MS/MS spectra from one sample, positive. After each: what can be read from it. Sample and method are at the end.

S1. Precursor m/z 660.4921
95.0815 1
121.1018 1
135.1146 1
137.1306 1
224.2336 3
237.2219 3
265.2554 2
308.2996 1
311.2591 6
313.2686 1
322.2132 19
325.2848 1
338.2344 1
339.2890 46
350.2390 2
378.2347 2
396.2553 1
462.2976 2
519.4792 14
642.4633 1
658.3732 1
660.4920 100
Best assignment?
Likely formula C36H70NO7P ([M+H]+, ion C36H71NO7P+). Class: Glycerophospholipids. Eluted at 6.2 min.
Peak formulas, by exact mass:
237.2219 C16H29O+
311.2591 C19H35O3+
322.2132 C15H33NO4P+
339.2890 C21H39O3+
462.2976 C23H45NO6P+
519.4792 C34H63O3+
660.4920 precursor

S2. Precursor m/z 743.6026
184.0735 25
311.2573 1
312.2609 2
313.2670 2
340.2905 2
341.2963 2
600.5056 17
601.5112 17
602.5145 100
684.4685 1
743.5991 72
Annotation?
Candidate ion formulas, none certain: C42H84N2O6P+ 0.11. Eluted at 6.2 min.

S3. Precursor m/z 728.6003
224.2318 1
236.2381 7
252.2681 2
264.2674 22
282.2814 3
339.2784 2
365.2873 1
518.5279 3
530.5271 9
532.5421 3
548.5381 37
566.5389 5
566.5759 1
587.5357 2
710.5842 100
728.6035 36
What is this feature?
The ion is C42H82NO8+. Eluted at 6.8 min.

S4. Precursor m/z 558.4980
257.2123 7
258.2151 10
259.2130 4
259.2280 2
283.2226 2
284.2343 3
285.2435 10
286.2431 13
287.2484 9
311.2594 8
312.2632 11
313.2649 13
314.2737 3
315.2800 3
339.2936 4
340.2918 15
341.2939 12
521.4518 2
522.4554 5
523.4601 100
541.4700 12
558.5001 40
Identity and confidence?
Best ion formula, uncertain: C33H66NO5+. The selected precursor is its M+2 isotope peak. Eluted at 6.9 min.

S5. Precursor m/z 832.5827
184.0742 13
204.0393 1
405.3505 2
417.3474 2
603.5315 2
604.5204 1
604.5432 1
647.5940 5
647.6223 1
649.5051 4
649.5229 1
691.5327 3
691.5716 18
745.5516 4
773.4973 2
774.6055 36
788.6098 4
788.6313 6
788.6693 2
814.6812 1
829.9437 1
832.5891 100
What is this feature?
Best ion formula, uncertain: C48H83NO8P+. Eluted at 7.1 min.

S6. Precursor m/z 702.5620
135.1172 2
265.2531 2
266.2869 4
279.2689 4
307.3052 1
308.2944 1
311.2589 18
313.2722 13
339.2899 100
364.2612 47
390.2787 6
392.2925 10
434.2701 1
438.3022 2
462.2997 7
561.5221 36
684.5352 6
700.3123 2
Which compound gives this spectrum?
Candidate ion formulas, none certain: C43H76NO6+ 0.22. Eluted at 7.1 min.

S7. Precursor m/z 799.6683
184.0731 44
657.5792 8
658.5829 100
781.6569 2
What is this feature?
The ion is C46H92N2O6P+. Eluted at 7.5 min.

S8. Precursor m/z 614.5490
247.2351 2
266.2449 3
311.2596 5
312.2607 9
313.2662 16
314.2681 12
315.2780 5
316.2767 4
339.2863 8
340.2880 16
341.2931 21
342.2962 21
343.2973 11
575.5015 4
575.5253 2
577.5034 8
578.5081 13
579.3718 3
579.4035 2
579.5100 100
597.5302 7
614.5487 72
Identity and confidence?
A weak lead: Cer 38:2;O2, C38H73NO3, [M+Na]+. Another ion of the same compound would help confirm this. Eluted at 7.6 min.
Peak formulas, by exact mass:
314.2681 C18H36NO3+
339.2863 C19H40NaO3+
343.2973 C22H40NaO+
614.5487 precursor

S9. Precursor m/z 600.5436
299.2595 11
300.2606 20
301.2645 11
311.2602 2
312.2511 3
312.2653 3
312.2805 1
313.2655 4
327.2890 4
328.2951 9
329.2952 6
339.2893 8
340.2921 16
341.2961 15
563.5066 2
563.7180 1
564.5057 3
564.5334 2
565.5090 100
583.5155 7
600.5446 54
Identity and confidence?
Mass differences fit H2O + NH3 to 565.5090. Candidate ion formulas, none certain: C38H70N3O2+ 0.53. If C38H70N3O2+: main product ions: 583.5155 C38H67N2O2+, 565.5090 C38H65N2O+, 341.2961 C23H37N2+, 329.2952 C22H37N2+, 328.2951 C18H38N3O2+, 301.2645 C20H33N2+. Eluted at 7.6 min.

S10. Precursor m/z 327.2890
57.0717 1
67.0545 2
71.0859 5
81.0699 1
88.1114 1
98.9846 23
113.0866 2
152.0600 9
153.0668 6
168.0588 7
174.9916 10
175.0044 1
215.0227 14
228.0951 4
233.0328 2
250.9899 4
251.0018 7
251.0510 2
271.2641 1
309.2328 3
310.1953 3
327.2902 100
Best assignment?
Best ion formula, uncertain: C20H39O3+. This spectrum alone may not be enough to confirm it. Eluted at 7.8 min.

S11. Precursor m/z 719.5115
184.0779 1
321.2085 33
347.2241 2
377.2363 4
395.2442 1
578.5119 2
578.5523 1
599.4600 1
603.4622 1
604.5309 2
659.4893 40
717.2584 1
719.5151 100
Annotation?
Mass differences fit C2H4O2 to 659.4893. Candidate ion formulas, none certain: C41H72N2O6P+ 0.16. Eluted at 8.1 min.

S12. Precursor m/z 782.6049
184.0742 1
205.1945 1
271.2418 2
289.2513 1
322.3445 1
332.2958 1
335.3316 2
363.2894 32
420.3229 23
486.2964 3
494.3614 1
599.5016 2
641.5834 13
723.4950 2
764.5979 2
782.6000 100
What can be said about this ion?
A weak lead: PE O-40:4, C45H84NO7P, [M+H]+. Eluted at 8.1 min.
Peak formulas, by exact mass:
271.2418 C20H31+
322.3445 C22H44N+
335.3316 C23H43O+
363.2894 C23H39O3+
486.2964 C25H45NO6P+
599.5016 C39H67O4+
641.5834 C43H77O3+
764.5979 C45H83NO6P+ loss of H2O
782.6000 precursor

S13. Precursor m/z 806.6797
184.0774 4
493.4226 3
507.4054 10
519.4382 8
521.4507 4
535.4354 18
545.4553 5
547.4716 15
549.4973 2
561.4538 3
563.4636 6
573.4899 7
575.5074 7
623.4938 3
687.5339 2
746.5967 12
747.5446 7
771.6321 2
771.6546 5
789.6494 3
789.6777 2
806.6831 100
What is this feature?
Best ion formula, uncertain: C49H92NO7+. Eluted at 8.5 min.
Peak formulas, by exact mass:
493.4226 C31H57O4+
507.4054 C31H55O5+
519.4382 C33H59O4+
535.4354 C33H59O5+
545.4553 C35H61O4+
547.4716 C35H63O4+
561.4538 C35H61O5+
563.4636 C35H63O5+
573.4899 C37H65O4+
789.6777 C49H91NO6+•
806.6831 precursor

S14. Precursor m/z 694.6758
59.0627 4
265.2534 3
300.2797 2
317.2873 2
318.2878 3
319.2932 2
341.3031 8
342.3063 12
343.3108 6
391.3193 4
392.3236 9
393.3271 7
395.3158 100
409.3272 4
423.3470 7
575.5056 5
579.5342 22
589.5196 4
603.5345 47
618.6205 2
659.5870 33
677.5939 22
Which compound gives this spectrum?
Likely inorganic or metal-containing ion. A better scan would help confirm this. Eluted at 8.7 min.

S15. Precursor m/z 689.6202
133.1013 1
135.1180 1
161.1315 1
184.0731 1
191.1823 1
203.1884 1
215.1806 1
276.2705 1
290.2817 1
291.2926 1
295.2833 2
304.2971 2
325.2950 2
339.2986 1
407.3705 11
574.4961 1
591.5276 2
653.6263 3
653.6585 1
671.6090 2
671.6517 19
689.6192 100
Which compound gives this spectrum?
Best ion formula, uncertain: C48H81O2+. Eluted at 8.8 min.

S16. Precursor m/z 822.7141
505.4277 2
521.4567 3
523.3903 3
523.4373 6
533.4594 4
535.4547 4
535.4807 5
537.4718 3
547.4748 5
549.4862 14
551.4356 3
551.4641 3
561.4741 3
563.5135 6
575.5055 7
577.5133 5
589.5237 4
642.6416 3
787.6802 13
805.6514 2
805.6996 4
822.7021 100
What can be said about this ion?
Mass differences fit H2O + NH3 to 787.6802. Eluted at 8.8 min.

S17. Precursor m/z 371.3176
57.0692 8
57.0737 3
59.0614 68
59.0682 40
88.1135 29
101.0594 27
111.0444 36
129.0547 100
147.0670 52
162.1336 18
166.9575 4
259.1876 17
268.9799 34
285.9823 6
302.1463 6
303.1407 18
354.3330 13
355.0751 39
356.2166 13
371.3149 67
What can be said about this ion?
Fragments with one fitting formula: 129.0547 C6H9O3+, 111.0444 C6H7O2+, 57.0692 C4H9+. Eluted at 8.9 min.

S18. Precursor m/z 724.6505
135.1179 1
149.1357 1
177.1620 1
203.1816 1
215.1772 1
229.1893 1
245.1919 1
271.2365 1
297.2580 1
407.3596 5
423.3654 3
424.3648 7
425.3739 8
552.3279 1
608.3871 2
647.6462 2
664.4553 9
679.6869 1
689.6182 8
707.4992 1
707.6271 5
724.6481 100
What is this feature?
Mass differences fit NH3 to 707.6271. Eluted at 9.0 min.

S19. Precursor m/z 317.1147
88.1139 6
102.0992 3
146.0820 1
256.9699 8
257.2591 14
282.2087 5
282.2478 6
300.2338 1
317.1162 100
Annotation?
Best ion formula, uncertain: C16H22KO4+. Another ion of the same compound would help confirm this. Eluted at 9.2 min.

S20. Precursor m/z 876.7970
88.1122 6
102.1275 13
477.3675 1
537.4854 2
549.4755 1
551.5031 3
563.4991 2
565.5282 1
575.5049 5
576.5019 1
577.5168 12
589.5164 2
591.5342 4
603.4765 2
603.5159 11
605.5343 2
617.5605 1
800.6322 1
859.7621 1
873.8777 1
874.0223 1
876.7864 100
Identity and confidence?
Best ion formula, uncertain: C55H106NO6+. Class: Glycerolipids. Eluted at 9.9 min.
Peak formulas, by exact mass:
537.4854 C34H65O4+
551.5031 C35H67O4+
563.4991 C36H67O4+
575.5049 C37H67O4+
577.5168 C37H69O4+
589.5164 C38H69O4+
591.5342 C38H71O4+
605.5343 C38H71NO4+•

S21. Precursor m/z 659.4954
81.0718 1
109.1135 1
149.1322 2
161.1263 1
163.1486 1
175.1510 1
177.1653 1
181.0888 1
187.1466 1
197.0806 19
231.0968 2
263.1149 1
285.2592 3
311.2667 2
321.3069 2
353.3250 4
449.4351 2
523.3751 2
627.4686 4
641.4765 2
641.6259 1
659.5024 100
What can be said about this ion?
Mass differences fit CH4O to 627.4686. Fragments with one fitting formula: 149.1322 C11H17+. Eluted at 10.0 min.

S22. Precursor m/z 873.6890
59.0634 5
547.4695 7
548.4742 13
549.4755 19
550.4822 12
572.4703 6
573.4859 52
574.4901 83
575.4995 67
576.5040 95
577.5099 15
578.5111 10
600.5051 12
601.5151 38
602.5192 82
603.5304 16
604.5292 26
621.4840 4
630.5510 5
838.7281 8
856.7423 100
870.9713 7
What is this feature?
Best ion formula, uncertain: C55H94NaO6+. Another ion of the same compound would help confirm this. Eluted at 10.0 min.

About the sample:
Species: Homo sapiens
This injection: time: 24 h; method: positive mode QTOF lipidomics; medium: delipidated serum DMEM; strain: HuH-7 Lok; genotype: GCKR P446L overexpression; treatment: oleic acid 200 uM; material: cultured hepatoma cells
Dataset: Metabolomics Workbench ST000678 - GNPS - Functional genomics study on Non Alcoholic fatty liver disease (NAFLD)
